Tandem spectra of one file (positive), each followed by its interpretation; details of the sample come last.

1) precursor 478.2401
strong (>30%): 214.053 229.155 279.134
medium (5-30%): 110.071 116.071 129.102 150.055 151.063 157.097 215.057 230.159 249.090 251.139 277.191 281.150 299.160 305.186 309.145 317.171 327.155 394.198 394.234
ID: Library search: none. No formula scored well. Fragments with one fitting formula: 157.097 C7H13N2O2+, 116.071 C5H10NO2+, 110.071 C5H8N3+. Eluted at 94 s.

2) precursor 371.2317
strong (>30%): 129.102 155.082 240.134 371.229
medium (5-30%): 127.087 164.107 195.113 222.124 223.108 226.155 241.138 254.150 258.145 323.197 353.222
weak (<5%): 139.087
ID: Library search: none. No formula scored well. Fragments with one fitting formula: 164.107 C10H14NO+, 155.082 C7H11N2O2+, 127.087 C6H11N2O+. Eluted at 95 s.

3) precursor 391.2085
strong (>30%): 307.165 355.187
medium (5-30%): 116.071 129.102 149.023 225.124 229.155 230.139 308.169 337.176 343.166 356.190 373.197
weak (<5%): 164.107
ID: Best ion formula, uncertain: C17H31N2O8+. Eluted at 96 s.
Annotated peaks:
373.197 C17H29N2O7+ (H2O lost)
355.187 C17H27N2O6+ (2 H2O lost)
337.176 C17H25N2O5+ (3 H2O lost)
307.165 C16H23N2O4+ (CH8O4 lost)
230.139 C11H20NO4+
229.155 C11H21N2O3+
225.124 C11H17N2O3+
164.107 C10H14NO+
149.023 C8H5O3+
116.071 C5H10NO2+

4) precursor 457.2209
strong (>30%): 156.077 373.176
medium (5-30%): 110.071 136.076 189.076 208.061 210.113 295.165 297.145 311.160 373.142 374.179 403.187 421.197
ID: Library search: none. No formula scored well. Fragments with one fitting formula: 156.077 C6H10N3O2+, 136.076 C8H10NO+, 110.071 C5H8N3+. Eluted at 97 s.

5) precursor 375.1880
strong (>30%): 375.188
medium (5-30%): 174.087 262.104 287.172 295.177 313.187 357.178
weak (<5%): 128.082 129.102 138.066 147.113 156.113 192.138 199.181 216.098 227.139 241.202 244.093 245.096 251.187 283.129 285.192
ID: Best ion formula, uncertain: C15H27N4O7+. Eluted at 97 s.
Annotated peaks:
375.188 C15H27N4O7+ (precursor)
357.178 C15H25N4O6+ (H2O lost)
313.187 C14H25N4O4+ (CH2O3 lost)
295.177 C14H23N4O3+ (CH4O4 lost)
287.172 C12H23N4O4+ (C3H4O3 lost)
285.192 C13H25N4O3+ (C2H2O4 lost)
283.129 C13H19N2O5+ (C2H8N2O2 lost)
262.104 C9H16N3O6+
251.187 C13H23N4O+
244.093 C9H14N3O5+
241.202 C12H25N4O+
227.139 C11H19N2O3+
216.098 C8H14N3O4+
199.181 C11H23N2O+
192.138 C12H18NO+
174.087 C6H12N3O3+
156.113 C7H14N3O+
147.113 C6H15N2O2+
138.066 C6H8N3O+
128.082 C5H10N3O+

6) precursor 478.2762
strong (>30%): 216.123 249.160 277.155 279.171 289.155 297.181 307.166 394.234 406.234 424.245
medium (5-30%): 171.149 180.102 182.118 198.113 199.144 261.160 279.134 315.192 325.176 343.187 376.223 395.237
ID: C21H40N3O9+; most likely C21H39N3O9 as [M+H]+. No structure assigned. Eluted at 98 s.
Chance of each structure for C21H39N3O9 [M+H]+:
12% CC(C)C(NC(=O)C(NC(=O)C(NCC(=O)C(O)C(O)C(O)CO)C(C)C)C(C)C)C(=O)O (in silico)
88% not listed
Annotated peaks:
424.245 C21H34N3O6+ (3 H2O lost)
406.234 C21H32N3O5+ (H8O4 lost)
394.234 C20H32N3O5+ (CH8O4 lost)
376.223 C20H30N3O4+
343.187 C16H27N2O6+
315.192 C15H27N2O5+
297.181 C15H25N2O4+
261.160 C15H21N2O2+
249.160 C14H21N2O2+
216.123 C10H18NO4+
199.144 C10H19N2O2+
198.113 C10H16NO3+
182.118 C10H16NO2+
180.102 C10H14NO2+
171.149 C9H19N2O+

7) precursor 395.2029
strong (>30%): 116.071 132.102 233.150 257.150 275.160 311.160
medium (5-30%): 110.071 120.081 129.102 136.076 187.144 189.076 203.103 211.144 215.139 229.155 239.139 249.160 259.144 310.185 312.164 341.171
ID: Best ion formula, uncertain: C16H31N2O9+. Eluted at 98 s.
Annotated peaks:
341.171 C16H25N2O6+ (3 H2O lost)
311.160 C15H23N2O5+ (CH8O4 lost)
275.160 C12H23N2O5+
259.144 C15H19N2O2+
257.150 C12H21N2O4+
249.160 C14H21N2O2+
233.150 C10H21N2O4+
229.155 C11H21N2O3+
215.139 C10H19N2O3+
211.144 C11H19N2O2+
203.103 C8H15N2O4+
189.076 C8H13O5+
187.144 C9H19N2O2+
136.076 C8H10NO+
132.102 C6H14NO2+
116.071 C5H10NO2+

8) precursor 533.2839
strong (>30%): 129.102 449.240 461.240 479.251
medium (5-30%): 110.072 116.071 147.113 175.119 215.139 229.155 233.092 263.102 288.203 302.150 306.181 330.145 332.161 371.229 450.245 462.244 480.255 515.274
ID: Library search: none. Tentative formulas, best first: C24H37N8O6+, score 0.12. Precursor loses H2O to 515.274. Fragments with one fitting formula: 147.113 C6H15N2O2+, 116.071 C5H10NO2+, 110.072 C5H8N3+. Eluted at 98 s.

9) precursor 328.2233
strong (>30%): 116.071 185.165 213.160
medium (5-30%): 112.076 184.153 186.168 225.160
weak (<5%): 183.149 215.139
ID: Tentatively Ile-Val-Pro, CCC(C)C(N)C(=O)NC(C(=O)N1CCCC1C(=O)O)C(C)C or a related isomer (C16H29N3O4, [M+H]+). Likely class: Carboxylic acids and derivatives. Eluted at 99 s.
Chance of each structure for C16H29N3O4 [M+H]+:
11% Val-Leu-Pro, CC(C)CC(NC(=O)C(N)C(C)C)C(=O)N1CCCC1C(=O)O
10% Val-Ile-Pro, CCC(C)C(NC(=O)C(N)C(C)C)C(=O)N1CCCC1C(=O)O
5% Ile-Val-Pro, CCC(C)C(N)C(=O)NC(C(=O)N1CCCC1C(=O)O)C(C)C
74% not listed
Annotated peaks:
225.160 C12H21N2O2+
215.139 C10H19N2O3+
213.160 C11H21N2O2+
185.165 C10H21N2O+
183.149 C10H19N2O+
116.071 C5H10NO2+
112.076 C6H10NO+

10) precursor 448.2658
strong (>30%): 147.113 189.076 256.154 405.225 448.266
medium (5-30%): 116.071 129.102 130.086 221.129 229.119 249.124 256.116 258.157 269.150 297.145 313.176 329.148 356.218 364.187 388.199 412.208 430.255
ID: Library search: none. Tentative formulas, best first: C20H38N3O8+, score 0.53. If right, neutral C20H37N3O8, [M+H]+. Assuming C20H38N3O8+: assigned ions: 430.255 C20H36N3O7+, 405.225 C18H33N2O8+, 364.187 C18H26N3O5+, 356.218 C17H30N3O5+, 313.176 C15H25N2O5+, 269.150 C13H21N2O4+, 256.154 C13H22NO4+, 229.119 C10H17N2O4+, 221.129 C12H17N2O2+, 189.076 C8H13O5+, 147.113 C6H15N2O2+, 130.086 C6H12NO2+, 116.071 C5H10NO2+. Precursor loses H2O to 430.255. Eluted at 99 s.

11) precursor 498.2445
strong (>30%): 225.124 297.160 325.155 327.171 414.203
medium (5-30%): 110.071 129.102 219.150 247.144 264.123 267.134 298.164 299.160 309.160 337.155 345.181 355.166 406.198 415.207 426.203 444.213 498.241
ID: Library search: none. No formula scored well. Precursor loses 3 H2O to 444.213. Fragments with one fitting formula: 110.071 C5H8N3+. Eluted at 100 s.

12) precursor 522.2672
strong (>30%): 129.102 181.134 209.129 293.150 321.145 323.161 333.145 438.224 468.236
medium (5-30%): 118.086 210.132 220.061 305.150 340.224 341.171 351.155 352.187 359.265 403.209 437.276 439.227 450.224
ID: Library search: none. No formula scored well. Precursor loses 3 H2O to 468.236. Fragments with one fitting formula: 118.086 C5H12NO2+. Eluted at 100 s.

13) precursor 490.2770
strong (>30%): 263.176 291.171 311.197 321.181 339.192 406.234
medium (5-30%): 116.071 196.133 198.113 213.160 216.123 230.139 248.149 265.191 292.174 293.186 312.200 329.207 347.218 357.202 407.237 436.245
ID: C22H40N3O9+; most likely C22H39N3O9 as [M+H]+. No structure assigned. A better scan would help confirm this. Eluted at 101 s.
Annotated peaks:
436.245 C22H34N3O6+ (3 H2O lost)
406.234 C21H32N3O5+ (CH8O4 lost)
357.202 C17H29N2O6+
347.218 C16H31N2O6+
339.192 C17H27N2O5+
329.207 C16H29N2O5+
311.197 C16H27N2O4+
293.186 C16H25N2O3+
265.191 C15H25N2O2+
263.176 C15H23N2O2+
248.149 C11H22NO5+
230.139 C11H20NO4+
216.123 C10H18NO4+
213.160 C11H21N2O2+
198.113 C10H16NO3+
196.133 C11H18NO2+
116.071 C5H10NO2+

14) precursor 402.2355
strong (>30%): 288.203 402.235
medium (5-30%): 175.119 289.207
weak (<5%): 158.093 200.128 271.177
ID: C17H32N5O6+; most likely C17H31N5O6 as [M+H]+. No structure assigned. A better scan would help confirm this. Eluted at 101 s.
Annotated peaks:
402.235 C17H32N5O6+ (precursor)
288.203 C12H26N5O3+
271.177 C12H23N4O3+
200.128 C10H18NO3+
175.119 C6H15N4O2+
158.093 C6H12N3O2+

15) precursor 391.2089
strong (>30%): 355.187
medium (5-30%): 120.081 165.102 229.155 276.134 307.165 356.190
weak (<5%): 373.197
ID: C17H31N2O8+; most likely C17H30N2O8 as [M+H]+. No structure assigned. A better scan would help confirm this. Eluted at 102 s.
Annotated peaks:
373.197 C17H29N2O7+ (H2O lost)
355.187 C17H27N2O6+ (2 H2O lost)
307.165 C16H23N2O4+ (CH8O4 lost)
229.155 C11H21N2O3+
165.102 C9H13N2O+

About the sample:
Species: Viridibacillus sp. OK051
Instrument: Q Exactive
Study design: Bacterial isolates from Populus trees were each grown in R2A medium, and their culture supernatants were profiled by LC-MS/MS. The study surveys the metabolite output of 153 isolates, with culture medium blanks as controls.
Strain: Viridibacillus sp. OK051
Material: culture supernatant
Medium: R2A
Method: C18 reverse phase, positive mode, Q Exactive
Extract: methanol-water (1:1)
Title: Populus trees 153 microbial isolates
MassIVE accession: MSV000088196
